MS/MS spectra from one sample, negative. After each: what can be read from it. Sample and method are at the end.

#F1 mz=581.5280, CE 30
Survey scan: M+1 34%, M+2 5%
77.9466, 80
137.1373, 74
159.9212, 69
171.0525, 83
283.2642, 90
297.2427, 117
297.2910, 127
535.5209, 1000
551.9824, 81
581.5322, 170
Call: Best ion formula, uncertain: C35H69N2O4-. Observed at 11.8 min.
Assigned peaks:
581.5322 = C35H69N2O4- (precursor)
535.5209 = C34H67N2O2- (CH2O2 lost)
297.2910 = C18H37N2O-
297.2427 = C18H33O3-
283.2642 = C18H35O2-

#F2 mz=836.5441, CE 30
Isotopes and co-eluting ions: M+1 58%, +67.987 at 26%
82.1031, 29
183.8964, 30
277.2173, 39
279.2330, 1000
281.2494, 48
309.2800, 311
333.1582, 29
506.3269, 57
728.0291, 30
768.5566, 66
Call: Probably PS 38:2, C44H82NO10P, as [M+Na-2H]-. Another ion of the same compound would help confirm this. Observed at 11.7 min.
Assigned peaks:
506.3269 = C25H49NO7P-
309.2800 = C20H37O2-
281.2494 = C18H33O2-
279.2330 = C18H31O2-

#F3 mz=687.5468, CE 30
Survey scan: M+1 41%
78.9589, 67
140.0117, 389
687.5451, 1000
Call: Likely formula C38H77N2O6P ([M-H]-, ion C38H76N2O6P-). Likely class: Organic phosphoric acids and derivatives. Observed at 11.7 min.
Assigned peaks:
687.5451 = C38H76N2O6P- (precursor)
140.0117 = C2H7NO4P-
78.9589 = O3P-

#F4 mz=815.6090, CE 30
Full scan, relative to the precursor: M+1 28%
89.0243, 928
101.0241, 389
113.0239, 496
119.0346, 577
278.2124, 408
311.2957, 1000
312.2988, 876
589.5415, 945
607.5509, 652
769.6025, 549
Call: The ion is C45H84NO11-. Likely class: Sphingolipids. What was isolated is the M+1 isotope of that ion. Observed at 11.7 min.

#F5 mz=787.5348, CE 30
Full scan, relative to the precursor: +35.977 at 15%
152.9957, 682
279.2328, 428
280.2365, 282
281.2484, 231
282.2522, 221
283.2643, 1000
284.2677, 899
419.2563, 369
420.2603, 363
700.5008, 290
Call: [M-H]- of PS 36:2, C42H78NO10P. What was isolated is the M+1 isotope of that ion. Observed at 11.7 min.

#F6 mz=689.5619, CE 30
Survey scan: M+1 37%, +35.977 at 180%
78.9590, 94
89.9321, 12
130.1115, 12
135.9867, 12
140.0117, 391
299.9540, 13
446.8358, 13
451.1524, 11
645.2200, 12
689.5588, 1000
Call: Likely formula C38H79N2O6P ([M-H]-, ion C38H78N2O6P-). Observed at 11.8 min.
Assigned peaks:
689.5588 = C38H78N2O6P- (precursor)
140.0117 = C2H7NO4P-
78.9590 = O3P-

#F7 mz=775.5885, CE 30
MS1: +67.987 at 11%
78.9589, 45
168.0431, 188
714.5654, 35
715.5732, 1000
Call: Tentatively the lipid SM 36:2;O2 (C41H81N2O6P, [M+HCOO]-). What was isolated is the M+2 isotope of that ion. Observed at 11.8 min.

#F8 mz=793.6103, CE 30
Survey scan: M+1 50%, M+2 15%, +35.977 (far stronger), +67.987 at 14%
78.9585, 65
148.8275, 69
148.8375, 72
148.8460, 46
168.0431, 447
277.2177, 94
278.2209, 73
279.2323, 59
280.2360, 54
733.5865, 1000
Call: Probably SM 36:0;O3, C41H85N2O7P, as [M+HCOO]-. Observed at 11.8 min.
Assigned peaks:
733.5865 = C40H82N2O7P- (C2H4O2 lost)
279.2323 = C18H31O2-
277.2177 = C18H29O2-
168.0431 = C4H11NO4P-
78.9585 = O3P-

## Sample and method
Sample origin: Helicoverpa armigera
Acquired on: Thermo Fusion Tribrid Orbitrap
Study design: Helicoverpa armigera larvae were fed an artificial diet with or without a recombinant Capsicum annuum protease inhibitor (rCanPI-7). Whole larvae were sampled at early, mid and late response times for lipidomics to study metabolic and lipid adaptation to dietary protease inhibitor stress.
Material: whole larvae
Method: negative mode
Time: mid response (12-24 h)
Medium: artificial diet
Treatment: artificial diet (control)
Dataset: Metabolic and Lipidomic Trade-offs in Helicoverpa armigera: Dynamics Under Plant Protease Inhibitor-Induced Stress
